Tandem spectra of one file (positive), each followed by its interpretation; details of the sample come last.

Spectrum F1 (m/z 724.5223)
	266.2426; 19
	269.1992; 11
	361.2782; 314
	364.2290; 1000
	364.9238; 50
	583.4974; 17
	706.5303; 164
Best ion formula, uncertain: C41H75NO7P+. Likely class: Glycerophospholipids. Confidence 0.74. Eluted at 2588 s.

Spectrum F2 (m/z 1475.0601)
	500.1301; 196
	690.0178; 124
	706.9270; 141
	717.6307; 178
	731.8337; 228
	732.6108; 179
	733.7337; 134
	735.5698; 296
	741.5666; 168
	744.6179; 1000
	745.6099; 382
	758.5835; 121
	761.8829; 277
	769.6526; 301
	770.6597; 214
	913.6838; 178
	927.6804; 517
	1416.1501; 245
Best ion formula, uncertain: C81H154NO17P2+. Much of the strong signal is not assigned to this ion. Eluted at 2592 s.

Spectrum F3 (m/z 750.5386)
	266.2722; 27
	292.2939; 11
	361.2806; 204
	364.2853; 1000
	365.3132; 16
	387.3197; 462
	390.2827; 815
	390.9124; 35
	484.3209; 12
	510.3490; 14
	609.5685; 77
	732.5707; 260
Best ion formula, uncertain: C43H77NO7P+. A better scan would help confirm this. Eluted at 2594 s.

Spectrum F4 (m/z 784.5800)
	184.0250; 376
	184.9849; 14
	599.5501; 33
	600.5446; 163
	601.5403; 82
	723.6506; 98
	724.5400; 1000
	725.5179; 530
Best ion formula, uncertain: C44H83NO8P+. Eluted at 2597 s.

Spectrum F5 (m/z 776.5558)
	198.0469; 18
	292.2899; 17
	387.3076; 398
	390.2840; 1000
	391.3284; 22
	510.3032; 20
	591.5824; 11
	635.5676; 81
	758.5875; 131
The ion is C45H79NO7P+. A better scan would help confirm this. Eluted at 2601 s.

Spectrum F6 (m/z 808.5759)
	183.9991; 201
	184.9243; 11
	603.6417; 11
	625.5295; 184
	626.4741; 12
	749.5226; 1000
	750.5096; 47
Best ion formula, uncertain: C44H84NNaO8P+. A better scan would help confirm this. Much of the strong signal is not assigned to this ion. Eluted at 2601 s.

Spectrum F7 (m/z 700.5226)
	266.2618; 13
	337.2836; 271 C18H42O3P+
	362.2532; 24
	364.2762; 1000
	390.2619; 28
	682.5577; 146
The ion is C39H75NO7P+. Likely class: Glycerophospholipids. A better scan would help confirm this. Confidence 0.97. Eluted at 2625 s.

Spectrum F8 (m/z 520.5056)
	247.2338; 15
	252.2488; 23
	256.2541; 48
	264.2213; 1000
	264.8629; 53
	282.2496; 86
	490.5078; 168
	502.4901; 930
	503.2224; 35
The ion is C34H66NO2+. A better scan would help confirm this. Eluted at 2642 s.

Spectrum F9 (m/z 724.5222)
	266.2263; 17
	361.2468; 294 C19H38O4P+
	364.2392; 1000
	583.5019; 16
	600.5195; 12
	706.5101; 147 C41H73NO6P+ (H2O lost)
Best ion formula, uncertain: C41H75NO7P+. A better scan would help confirm this. Confidence 0.74. Eluted at 2649 s.

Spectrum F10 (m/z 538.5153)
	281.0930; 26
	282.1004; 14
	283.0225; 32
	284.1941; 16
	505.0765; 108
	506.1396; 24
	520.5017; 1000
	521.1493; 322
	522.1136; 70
Best ion formula, uncertain: C34H68NO3+. A better scan would help confirm this. Eluted at 2652 s.

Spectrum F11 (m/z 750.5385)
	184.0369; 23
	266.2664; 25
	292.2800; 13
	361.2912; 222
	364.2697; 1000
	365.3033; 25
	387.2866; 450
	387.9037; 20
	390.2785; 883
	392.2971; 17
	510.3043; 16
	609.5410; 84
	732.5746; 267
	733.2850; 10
The ion is C43H77NO7P+. A better scan would help confirm this. Eluted at 2661 s.

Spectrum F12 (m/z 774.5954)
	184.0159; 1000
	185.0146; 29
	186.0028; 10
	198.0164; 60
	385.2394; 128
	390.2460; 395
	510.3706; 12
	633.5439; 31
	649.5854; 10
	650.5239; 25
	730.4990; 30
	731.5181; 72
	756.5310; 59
Best ion formula, uncertain: C43H85NO8P+. A better scan would help confirm this. Eluted at 2663 s.

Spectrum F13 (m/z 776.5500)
	184.0179; 111
	185.0103; 23
	292.2709; 16
	361.2492; 13
	387.2868; 387 C25H39O3+
	388.2498; 14
	390.2669; 1000
	391.2981; 22
	392.3018; 11
	416.2834; 64
	510.3033; 14
	591.5693; 29
	635.5700; 69 C44H75O2+ (CH4NO5P lost)
	758.5728; 146
Best ion formula, uncertain: C45H79NO7P+. A better scan would help confirm this. Confidence 0.61. Eluted at 2666 s.

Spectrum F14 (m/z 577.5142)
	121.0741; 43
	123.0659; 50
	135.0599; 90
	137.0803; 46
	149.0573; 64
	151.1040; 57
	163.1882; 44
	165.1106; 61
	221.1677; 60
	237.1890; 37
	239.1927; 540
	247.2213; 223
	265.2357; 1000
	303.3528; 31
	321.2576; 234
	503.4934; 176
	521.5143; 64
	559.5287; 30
Best ion formula, uncertain: C37H69O4+. A better scan would help confirm this. Eluted at 2675 s.

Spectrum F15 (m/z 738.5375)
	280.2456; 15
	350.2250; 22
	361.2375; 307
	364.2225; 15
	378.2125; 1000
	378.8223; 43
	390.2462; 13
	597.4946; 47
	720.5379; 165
The ion is C42H77NO7P+. A better scan would help confirm this. Eluted at 2678 s.

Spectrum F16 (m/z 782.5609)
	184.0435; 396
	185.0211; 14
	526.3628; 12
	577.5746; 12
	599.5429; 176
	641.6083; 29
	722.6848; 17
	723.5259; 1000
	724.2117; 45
A weak lead: PC 34:1, C42H82NO8P, [M+Na]+. A better scan would help confirm this. Confidence 0.61. Eluted at 2688 s.

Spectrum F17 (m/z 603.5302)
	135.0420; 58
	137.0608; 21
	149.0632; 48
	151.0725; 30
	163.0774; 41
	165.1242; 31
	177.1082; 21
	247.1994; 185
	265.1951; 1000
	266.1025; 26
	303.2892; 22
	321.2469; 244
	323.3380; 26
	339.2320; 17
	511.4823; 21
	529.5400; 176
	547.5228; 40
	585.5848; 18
The ion is C39H71O4+. A better scan would help confirm this. Eluted at 2692 s.

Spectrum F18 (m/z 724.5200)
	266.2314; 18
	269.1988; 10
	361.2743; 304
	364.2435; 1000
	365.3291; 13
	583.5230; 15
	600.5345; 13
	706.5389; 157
Best ion formula, uncertain: C41H75NO7P+. Eluted at 2713 s.

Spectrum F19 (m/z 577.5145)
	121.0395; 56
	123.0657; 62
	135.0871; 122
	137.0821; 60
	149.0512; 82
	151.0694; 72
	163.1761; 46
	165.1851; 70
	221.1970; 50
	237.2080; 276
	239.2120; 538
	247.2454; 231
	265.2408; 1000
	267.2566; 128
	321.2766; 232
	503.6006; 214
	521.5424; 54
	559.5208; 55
The ion is C37H69O4+. A better scan would help confirm this. Eluted at 2738 s.

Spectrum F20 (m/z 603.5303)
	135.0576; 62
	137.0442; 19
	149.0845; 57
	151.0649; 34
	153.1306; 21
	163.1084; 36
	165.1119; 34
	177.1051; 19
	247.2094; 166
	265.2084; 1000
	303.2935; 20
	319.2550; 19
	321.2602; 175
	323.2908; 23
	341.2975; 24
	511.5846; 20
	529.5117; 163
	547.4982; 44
The ion is C39H71O4+. A better scan would help confirm this. Eluted at 2752 s.

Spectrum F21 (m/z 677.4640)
	145.1501; 30
	168.1140; 36
	237.0510; 32
	300.0243; 31
	509.2780; 152 C31H42O4P+ (C12H24 lost)
	519.1416; 34
	526.8469; 39
	565.3415; 1000 C35H50O4P+ (C8H16 lost)
	621.4041; 303 C39H58O4P+ (C4H8 lost)
Best ion formula, uncertain: C43H66O4P+. Confidence 0.52. Eluted at 2767 s.

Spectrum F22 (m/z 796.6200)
	184.0016; 995
	184.9669; 75
	186.0247; 13
	613.5173; 20
	653.5972; 74 C41H82O3P+ (C5H5NO4 lost)
	654.6080; 133
	655.5787; 1000
	656.1860; 29
	737.5271; 94
A weak lead: PC 38:2, C46H88NO8P, [M+H-H2O]+. A better scan would help confirm this. Confidence 0.60. Eluted at 2770 s.

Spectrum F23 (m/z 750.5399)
	184.0127; 99
	185.0175; 26
	266.2628; 22
	294.3005; 14
	359.2420; 293
	361.2714; 126 C23H37O3+
	364.2462; 823 C21H34NO4+
	365.2601; 35
	366.2498; 14
	386.3627; 15
	387.2908; 354 C28H37N+•
	390.2741; 492 C20H41NO4P+
	392.2642; 1000
	393.1501; 25
	609.5445; 96
	626.5792; 10
	732.5568; 341
Best ion formula, uncertain: C43H77NO7P+. Confidence 0.77. Eluted at 2788 s.

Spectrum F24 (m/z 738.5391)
	280.2602; 14
	361.2393; 286 C25H31NO+•
	361.8869; 14
	378.2527; 1000
	379.1431; 19
	597.5116; 30
	720.5466; 151
The ion is C42H77NO7P+. Likely class: Glycerophospholipids. A better scan would help confirm this. Confidence 0.91. Eluted at 2803 s.

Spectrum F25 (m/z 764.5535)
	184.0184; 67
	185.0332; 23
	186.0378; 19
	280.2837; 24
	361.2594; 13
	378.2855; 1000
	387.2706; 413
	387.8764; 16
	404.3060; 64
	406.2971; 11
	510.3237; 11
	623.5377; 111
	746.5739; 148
Best ion formula, uncertain: C44H79NO7P+. A better scan would help confirm this. Eluted at 2806 s.

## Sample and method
Source: Homo sapiens
Instrument: LTQ Orbitrap Velos
Preparation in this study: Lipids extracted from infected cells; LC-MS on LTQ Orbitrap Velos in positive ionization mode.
Strain: 2B4
Treatment: mock infection
Dose: MOI 5
Time: 48 h post-infection
Material: cells
Method: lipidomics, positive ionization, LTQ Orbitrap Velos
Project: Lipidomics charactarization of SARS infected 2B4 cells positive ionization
